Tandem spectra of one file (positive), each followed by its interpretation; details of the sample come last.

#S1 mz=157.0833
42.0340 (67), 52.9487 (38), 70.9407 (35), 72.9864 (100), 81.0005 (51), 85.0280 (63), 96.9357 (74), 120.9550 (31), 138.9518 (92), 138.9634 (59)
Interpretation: Low-mass fragments fit 85.0280 C4H5O2+.

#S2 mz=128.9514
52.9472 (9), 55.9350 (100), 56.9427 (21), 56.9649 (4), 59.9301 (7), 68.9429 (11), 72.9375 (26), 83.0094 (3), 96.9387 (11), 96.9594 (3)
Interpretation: Reads as inorganic or metal-containing ion. (p = 0.80).

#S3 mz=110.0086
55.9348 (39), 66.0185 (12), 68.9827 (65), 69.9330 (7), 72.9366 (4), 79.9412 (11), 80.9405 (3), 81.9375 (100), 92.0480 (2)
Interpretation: Reads as inorganic or metal-containing ion. (p = 0.80).

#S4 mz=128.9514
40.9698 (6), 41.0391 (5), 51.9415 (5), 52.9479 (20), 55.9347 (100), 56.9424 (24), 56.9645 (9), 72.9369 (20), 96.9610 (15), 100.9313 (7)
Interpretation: Reads as inorganic or metal-containing ion. (p = 0.80).

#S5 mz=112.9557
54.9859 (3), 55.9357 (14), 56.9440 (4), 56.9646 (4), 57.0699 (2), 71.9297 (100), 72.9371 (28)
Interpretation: Reads as inorganic or metal-containing ion. (p = 0.80).

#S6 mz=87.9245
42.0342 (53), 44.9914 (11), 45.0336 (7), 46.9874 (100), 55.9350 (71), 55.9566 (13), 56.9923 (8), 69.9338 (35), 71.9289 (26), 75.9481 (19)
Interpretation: Reads as inorganic or metal-containing ion. (p = 0.80).

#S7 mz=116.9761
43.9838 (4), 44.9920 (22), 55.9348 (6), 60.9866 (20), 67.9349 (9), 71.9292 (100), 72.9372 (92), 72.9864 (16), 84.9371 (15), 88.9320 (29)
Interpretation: Reads as inorganic or metal-containing ion. (p = 0.80).

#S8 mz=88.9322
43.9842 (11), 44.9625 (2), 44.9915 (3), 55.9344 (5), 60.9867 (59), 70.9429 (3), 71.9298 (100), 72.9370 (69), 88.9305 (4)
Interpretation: Reads as inorganic or metal-containing ion. (p = 0.80).

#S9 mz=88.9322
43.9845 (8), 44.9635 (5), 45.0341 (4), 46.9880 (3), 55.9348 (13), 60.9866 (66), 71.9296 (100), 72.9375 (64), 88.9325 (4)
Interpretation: Reads as inorganic or metal-containing ion. (p = 0.80).

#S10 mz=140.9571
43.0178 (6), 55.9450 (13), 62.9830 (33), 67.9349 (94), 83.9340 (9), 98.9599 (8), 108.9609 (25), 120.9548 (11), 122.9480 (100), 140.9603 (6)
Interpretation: Reads as inorganic or metal-containing ion. (p = 0.80).

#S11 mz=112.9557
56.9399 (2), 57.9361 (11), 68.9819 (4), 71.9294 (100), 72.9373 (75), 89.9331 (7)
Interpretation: Reads as inorganic or metal-containing ion. (p = 0.80).

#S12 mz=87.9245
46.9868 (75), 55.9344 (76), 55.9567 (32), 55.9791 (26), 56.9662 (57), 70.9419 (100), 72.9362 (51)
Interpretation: Reads as inorganic or metal-containing ion. (p = 0.80).

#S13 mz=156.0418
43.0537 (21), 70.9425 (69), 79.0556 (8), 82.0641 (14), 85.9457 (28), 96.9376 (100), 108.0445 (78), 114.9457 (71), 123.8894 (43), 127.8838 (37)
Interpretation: Low-mass fragments fit 108.0445 C6H6NO+, 43.0537 C3H7+.

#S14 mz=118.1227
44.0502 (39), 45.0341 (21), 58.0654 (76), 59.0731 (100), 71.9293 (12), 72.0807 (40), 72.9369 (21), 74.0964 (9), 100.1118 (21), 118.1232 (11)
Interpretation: Assigned ions: 72.0807 C4H10N+, 58.0654 C3H8N+. Likely N,N-Diethylethanolamine, CCN(CC)CCO (C6H15NO, [M+H]+). Likely class: Organonitrogen compounds. (p = 0.79).
Chance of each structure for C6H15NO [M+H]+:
  N,N-Diethylethanolamine, CCN(CC)CCO (0.79)
  other (0.21)

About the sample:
Species: Homo sapiens
Acquired on: 6545 Q-TOF LC/MS
Study: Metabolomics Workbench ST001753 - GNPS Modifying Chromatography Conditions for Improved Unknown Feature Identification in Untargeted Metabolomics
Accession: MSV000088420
